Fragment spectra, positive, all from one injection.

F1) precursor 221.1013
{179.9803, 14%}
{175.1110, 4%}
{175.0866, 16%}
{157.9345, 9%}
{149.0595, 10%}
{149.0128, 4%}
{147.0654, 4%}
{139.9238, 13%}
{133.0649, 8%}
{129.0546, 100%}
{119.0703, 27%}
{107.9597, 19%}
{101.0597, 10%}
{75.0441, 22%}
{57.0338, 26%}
Assigned ions: 129.0546 C6H9O3+, 119.0703 C5H11O3+, 75.0441 C3H7O2+, 57.0338 C3H5O+. C9H17O6+; most likely C9H16O6 as [M+H]+. No structure assigned. (p = 0.85). RT = 2.4 min

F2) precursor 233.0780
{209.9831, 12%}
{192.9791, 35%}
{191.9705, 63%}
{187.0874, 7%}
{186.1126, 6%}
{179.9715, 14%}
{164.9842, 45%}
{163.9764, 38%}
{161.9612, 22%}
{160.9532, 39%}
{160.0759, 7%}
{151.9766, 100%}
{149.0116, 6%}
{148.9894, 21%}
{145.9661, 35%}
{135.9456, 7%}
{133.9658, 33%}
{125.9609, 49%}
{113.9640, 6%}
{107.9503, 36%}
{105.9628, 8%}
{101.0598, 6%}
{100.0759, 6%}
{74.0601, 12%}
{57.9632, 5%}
Tentative composition C8H18KO5+. This ion alone may not settle the call. Some main peaks are unassigned, so the spectrum may be mixed. RT = 2.4 min

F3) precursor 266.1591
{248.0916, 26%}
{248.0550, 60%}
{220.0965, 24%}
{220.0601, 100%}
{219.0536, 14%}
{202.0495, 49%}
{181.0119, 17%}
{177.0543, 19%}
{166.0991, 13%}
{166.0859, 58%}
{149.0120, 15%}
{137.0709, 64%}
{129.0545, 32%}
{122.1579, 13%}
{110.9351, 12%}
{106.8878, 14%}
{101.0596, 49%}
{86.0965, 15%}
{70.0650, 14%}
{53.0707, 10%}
Losses from the precursor: C6H12O6 to 86.0965. Small ions: 101.0596 C5H9O2+, 86.0965 C5H12N+, 70.0650 C4H8N+. RT = 2.3 min

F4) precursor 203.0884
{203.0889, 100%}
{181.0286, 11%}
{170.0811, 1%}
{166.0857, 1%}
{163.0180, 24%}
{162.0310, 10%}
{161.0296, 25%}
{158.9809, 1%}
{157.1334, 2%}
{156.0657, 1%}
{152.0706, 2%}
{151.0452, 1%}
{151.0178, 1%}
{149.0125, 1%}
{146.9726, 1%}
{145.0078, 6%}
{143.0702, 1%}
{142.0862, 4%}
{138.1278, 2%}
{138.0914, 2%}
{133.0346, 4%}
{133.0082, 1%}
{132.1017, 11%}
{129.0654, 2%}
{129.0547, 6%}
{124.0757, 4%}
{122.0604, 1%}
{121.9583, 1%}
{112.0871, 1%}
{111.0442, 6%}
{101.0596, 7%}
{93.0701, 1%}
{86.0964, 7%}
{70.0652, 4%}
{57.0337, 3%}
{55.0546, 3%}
Small ions: 138.0914 C8H12NO+, 129.0654 C5H9N2O2+, 129.0547 C6H9O3+, 124.0757 C7H10NO+. RT = 2.3 min

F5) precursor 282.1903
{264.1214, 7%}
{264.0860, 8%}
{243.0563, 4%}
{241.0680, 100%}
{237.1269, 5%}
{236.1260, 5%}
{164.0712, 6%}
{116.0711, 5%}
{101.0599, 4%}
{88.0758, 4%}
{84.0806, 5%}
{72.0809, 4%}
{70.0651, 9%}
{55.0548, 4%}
Tentative composition C12H28NO6+. This spectrum alone may not be enough to confirm it. RT = 2.5 min

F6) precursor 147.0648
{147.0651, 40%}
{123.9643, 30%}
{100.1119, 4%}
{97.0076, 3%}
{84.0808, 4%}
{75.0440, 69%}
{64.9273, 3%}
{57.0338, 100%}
Fragments: 75.0440 C3H7O2+, 57.0338 C3H5O+. C6H11O4+; most likely C6H10O4 as [M+H]+. No structure assigned. (p = 0.73). RT = 2.4 min.
Chance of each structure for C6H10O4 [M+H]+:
- 2-oxopropyl 2-hydroxypropanoate, CC(=O)COC(=O)C(C)O, p=5%
- propanoyl propaneperoxoate, CCC(=O)OOC(=O)CC, p=4%
- 3-oxopropyl 3-hydroxypropanoate, O=CCCOC(=O)CCO, p=4%
- 3-oxopropyl 2-hydroxypropanoate, CC(O)C(=O)OCCC=O, p=3%
- other, p=84%

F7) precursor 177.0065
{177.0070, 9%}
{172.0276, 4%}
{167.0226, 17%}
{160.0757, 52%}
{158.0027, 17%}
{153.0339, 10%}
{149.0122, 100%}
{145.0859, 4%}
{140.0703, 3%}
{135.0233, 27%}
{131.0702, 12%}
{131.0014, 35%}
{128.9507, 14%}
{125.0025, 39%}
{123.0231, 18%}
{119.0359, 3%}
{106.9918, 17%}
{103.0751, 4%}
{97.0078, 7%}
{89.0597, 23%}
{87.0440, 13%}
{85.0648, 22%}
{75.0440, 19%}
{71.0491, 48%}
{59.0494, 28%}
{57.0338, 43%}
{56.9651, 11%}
Probably not a sample metabolite as such: calcium adduct ion, CaC5H8NO2Na+. (p = 0.77). RT = 2.4 min

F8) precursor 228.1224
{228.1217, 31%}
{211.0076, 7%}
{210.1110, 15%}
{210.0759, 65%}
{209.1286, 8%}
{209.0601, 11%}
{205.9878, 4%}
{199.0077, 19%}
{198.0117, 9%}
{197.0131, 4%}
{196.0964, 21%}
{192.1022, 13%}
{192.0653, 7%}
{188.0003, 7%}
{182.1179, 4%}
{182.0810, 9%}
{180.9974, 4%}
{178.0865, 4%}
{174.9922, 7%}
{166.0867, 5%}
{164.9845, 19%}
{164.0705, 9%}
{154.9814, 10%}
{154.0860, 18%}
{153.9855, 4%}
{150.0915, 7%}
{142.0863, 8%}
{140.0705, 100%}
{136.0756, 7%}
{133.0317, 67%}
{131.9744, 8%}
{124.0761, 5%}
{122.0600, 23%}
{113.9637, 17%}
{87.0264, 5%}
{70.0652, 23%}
The ion is C11H18NO4+. A better scan would help confirm this. RT = 2.4 min

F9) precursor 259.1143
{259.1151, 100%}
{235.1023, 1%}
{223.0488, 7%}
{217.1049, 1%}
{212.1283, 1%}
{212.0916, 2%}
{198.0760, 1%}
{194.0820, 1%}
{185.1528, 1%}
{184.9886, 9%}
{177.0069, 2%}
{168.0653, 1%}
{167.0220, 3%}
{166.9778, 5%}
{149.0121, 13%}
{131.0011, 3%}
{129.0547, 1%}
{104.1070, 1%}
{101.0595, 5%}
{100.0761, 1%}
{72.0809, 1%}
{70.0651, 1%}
Tentative composition C10H20NaO6+. This ion alone may not settle the call. RT = 2.4 min

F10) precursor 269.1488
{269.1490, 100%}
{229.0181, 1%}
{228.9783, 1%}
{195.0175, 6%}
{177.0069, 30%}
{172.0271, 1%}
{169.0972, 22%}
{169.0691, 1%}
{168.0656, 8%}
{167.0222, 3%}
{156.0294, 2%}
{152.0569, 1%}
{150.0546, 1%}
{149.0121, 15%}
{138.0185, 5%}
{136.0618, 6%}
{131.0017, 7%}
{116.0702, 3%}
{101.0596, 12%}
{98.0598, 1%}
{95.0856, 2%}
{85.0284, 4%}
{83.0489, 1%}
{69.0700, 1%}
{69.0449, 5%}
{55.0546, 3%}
Small ions: 169.0972 C8H13N2O2+, 168.0656 C8H10NO3+, 136.0618 C5H6N5+, 101.0596 C5H9O2+, 69.0449 C3H5N2+. RT = 2.3 min

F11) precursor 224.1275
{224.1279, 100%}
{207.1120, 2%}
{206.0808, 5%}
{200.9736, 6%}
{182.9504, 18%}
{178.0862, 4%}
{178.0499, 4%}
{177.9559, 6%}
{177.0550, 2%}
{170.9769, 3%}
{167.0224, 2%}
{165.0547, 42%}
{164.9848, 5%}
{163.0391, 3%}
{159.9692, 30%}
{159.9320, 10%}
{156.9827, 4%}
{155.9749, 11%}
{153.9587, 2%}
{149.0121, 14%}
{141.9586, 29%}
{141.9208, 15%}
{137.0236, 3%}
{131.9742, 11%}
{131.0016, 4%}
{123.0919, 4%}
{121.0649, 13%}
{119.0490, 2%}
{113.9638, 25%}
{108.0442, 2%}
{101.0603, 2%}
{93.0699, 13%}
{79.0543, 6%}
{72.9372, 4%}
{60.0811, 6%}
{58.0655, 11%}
Tentative composition C12H18NO3+. A better scan would help confirm this. RT = 2.4 min

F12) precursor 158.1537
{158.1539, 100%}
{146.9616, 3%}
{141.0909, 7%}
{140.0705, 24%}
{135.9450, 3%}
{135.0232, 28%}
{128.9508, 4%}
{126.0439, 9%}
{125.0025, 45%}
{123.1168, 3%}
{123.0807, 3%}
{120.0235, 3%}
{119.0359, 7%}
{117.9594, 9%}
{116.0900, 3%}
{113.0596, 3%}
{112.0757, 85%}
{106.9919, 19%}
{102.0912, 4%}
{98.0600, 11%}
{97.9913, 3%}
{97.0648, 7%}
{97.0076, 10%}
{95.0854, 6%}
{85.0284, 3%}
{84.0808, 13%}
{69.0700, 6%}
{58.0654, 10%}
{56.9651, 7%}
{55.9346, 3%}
Tentative composition C9H20NO+. Possibly formed in the source. Some main peaks are unassigned, so the spectrum may be mixed. RT = 2.5 min

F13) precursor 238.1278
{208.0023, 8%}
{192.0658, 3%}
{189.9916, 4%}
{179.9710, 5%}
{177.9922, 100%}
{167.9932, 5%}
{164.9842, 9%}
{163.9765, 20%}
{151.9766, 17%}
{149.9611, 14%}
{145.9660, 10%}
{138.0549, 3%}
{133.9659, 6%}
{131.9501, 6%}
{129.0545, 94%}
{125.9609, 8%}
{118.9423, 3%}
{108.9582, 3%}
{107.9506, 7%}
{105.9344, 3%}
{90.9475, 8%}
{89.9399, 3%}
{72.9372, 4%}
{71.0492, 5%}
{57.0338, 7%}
Tentative composition C9H20NO6+. This ion alone may not settle the call. Some main peaks are unassigned, so the spectrum may be mixed. RT = 2.4 min

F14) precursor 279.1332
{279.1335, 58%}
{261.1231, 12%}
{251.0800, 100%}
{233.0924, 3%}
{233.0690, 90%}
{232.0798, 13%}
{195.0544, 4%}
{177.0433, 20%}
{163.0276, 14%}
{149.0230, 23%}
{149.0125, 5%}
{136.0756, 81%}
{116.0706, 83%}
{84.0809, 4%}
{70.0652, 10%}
Main product ions: 136.0756 C8H10NO+, 116.0706 C5H10NO2+. C14H19N2O4+; most likely C14H18N2O4 as [M+H]+. No structure assigned. Class: Carboxylic acids and derivatives. (p = 0.94). RT = 2.4 min.
Chance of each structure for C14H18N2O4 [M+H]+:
- tyrosyl-proline, NC(Cc1ccc(O)cc1)C(=O)N1CCCC1C(=O)O, p=30%
- other, p=70%

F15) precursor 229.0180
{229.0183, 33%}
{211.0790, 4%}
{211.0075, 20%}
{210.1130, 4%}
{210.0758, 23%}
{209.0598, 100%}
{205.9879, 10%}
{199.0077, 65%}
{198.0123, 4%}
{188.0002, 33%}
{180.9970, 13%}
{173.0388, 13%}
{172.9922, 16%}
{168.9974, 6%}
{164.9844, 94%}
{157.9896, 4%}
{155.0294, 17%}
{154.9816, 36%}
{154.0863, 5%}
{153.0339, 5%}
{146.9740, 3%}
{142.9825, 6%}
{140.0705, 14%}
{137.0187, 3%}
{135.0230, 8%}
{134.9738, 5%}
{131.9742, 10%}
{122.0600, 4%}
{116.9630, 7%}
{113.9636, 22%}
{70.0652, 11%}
Probably not a sample metabolite as such: iron adduct ion, FeC5H17O4S+. A better scan would help confirm this. (p = 0.87). RT = 2.4 min

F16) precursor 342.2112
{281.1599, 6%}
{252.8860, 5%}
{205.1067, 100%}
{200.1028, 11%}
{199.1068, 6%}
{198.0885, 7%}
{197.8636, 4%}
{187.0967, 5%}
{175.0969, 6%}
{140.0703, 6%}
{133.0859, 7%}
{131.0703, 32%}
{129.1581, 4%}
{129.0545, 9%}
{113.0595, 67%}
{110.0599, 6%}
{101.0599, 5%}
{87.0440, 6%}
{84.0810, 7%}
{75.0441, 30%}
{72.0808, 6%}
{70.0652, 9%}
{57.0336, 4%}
C14H32NO8+; most likely C14H28O8 as [M+NH4]+. No structure assigned. (p = 0.81). RT = 2.4 min

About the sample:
Organism or sample type: Ceratotherium simum
MS platform: Q Exactive
Extract: 50% methanol
Method: LC-MS/MS, Q Exactive, DDA
Material: feces
Data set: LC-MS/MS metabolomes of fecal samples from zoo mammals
